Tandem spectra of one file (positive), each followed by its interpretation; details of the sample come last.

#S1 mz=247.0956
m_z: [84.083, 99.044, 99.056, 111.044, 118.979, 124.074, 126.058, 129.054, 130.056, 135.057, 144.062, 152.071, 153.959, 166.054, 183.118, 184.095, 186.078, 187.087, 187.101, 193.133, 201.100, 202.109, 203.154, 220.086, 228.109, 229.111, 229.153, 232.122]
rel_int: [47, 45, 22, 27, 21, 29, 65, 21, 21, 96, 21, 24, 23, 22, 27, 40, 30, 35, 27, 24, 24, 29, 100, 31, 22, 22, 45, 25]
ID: By mass alone: 84.083 C5H10N+. Often a marker: 84.083 (lysine or pipecolate immonium); isomers are possible. RT 2.0 min.

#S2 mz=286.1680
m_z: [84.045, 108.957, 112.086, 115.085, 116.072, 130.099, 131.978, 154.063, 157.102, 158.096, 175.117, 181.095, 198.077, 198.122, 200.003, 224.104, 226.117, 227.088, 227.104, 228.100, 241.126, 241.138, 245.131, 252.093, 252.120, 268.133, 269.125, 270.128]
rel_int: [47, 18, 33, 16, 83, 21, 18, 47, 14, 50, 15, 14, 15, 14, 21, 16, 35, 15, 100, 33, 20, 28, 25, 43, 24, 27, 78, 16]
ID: By mass alone: 116.072 C5H10NO2+, 115.085 C5H11N2O+. RT 1.6 min.

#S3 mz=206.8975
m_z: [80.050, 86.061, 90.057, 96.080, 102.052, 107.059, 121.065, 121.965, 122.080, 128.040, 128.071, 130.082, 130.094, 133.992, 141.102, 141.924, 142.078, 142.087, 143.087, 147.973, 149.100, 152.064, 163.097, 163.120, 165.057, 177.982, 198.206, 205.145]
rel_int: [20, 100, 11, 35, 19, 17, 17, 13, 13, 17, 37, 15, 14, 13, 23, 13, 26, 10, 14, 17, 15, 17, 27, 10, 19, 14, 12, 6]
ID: Not annotated. RT 0.7 min.

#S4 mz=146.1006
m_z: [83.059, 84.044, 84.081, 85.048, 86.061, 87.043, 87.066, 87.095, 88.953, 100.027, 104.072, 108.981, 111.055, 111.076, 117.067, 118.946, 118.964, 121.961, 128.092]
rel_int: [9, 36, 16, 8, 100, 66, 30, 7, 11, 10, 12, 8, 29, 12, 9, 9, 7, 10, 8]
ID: By mass alone: 84.081 C5H10N+. Often a marker: 84.081 (lysine or pipecolate immonium); isomers are possible. RT 1.3 min.

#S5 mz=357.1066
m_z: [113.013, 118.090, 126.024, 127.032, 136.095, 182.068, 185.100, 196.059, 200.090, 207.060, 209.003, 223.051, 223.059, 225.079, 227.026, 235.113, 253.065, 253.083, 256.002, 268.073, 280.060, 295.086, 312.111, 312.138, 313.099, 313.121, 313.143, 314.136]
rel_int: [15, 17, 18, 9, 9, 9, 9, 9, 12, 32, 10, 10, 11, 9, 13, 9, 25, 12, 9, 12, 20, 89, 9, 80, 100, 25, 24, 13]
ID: By mass alone: 136.095 C5H14NO3+. RT 1.2 min.

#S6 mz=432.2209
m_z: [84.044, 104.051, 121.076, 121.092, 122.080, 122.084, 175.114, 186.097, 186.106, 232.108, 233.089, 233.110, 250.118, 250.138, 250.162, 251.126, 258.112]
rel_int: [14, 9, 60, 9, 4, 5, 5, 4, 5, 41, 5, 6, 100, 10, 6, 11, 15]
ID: Candidate ion formulas, none certain: C19H34N3O6S+ (93% of fragment height). RT 1.7 min.

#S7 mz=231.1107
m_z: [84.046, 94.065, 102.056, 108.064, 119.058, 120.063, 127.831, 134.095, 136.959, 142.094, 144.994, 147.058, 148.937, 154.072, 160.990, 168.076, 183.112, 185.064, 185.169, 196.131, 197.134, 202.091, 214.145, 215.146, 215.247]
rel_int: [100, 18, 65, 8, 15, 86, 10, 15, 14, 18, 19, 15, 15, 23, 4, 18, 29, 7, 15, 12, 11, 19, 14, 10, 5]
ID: By mass alone: 108.064 C3H10NO3+, 102.056 C4H8NO2+, 84.046 C4H6NO+. Often a marker: 84.046 (glutamate or glutamine fragment); isomers are possible. Candidate ion formulas, none certain: C8H15N4O4+ (50% of fragment height). RT 2.8 min.

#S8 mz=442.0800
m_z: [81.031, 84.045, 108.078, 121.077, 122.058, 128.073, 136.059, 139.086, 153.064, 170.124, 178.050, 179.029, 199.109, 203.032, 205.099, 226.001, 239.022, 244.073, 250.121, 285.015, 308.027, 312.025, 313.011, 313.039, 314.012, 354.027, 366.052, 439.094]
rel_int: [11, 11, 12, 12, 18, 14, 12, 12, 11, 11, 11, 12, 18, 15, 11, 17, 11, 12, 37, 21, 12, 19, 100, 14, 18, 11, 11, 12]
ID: Candidate ion formulas, none certain: C13H22N3O10P2+ (96% of fragment height). RT 1.8 min.

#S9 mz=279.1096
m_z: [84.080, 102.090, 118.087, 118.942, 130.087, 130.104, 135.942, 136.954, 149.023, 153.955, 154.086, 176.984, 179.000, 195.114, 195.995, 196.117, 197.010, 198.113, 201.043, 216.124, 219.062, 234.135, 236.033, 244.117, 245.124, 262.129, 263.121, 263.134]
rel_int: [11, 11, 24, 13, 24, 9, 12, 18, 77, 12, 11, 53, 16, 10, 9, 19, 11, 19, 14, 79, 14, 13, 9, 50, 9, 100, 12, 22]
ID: By mass alone: 118.087 C5H12NO2+, 84.080 C5H10N+. RT 1.3 min.

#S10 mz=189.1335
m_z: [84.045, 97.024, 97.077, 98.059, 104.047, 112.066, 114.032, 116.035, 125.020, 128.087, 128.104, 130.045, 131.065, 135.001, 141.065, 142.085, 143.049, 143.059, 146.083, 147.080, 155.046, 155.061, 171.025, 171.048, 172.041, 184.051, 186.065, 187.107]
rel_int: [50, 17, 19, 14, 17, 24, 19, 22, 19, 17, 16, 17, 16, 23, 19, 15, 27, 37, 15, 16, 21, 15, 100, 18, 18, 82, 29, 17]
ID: No annotation. RT 2.1 min.

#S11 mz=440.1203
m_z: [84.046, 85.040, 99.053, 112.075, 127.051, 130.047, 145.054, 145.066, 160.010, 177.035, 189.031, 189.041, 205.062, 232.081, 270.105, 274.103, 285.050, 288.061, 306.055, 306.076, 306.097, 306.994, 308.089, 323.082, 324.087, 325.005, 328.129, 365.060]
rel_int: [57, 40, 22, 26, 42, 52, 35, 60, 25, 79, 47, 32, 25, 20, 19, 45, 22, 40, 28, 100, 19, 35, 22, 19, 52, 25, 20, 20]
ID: By mass alone: 85.040 C3H5N2O+, 84.046 C4H6NO+. Often a marker: 84.046 (glutamate or glutamine fragment); isomers are possible. Candidate ion formulas, none certain: C13H23N5O10P+ (100% of fragment height). RT 1.0 min.

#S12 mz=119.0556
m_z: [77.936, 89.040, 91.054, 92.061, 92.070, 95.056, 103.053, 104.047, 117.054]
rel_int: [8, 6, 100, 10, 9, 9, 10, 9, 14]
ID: Unassigned. RT 2.4 min.

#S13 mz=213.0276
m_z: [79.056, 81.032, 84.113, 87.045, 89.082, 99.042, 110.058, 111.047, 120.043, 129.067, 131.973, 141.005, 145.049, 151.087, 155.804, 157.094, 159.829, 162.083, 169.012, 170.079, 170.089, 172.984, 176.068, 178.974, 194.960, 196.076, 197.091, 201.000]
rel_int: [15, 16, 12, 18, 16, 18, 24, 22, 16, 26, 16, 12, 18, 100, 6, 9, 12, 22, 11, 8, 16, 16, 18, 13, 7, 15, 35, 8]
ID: Unknown. RT 1.1 min.

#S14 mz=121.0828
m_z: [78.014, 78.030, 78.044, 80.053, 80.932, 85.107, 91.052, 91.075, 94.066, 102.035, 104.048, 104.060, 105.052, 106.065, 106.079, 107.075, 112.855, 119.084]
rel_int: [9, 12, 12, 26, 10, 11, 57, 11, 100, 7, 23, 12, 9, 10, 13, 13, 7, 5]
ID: Unassigned. RT 1.8 min.

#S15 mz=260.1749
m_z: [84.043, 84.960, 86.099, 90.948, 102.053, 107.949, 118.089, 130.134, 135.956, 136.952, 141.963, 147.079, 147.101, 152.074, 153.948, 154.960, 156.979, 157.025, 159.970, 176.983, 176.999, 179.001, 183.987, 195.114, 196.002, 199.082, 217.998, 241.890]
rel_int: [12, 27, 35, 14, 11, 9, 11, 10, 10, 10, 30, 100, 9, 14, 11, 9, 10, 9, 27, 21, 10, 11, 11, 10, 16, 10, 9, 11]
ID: By mass alone: 130.134 C6H16N3+. RT 2.6 min.
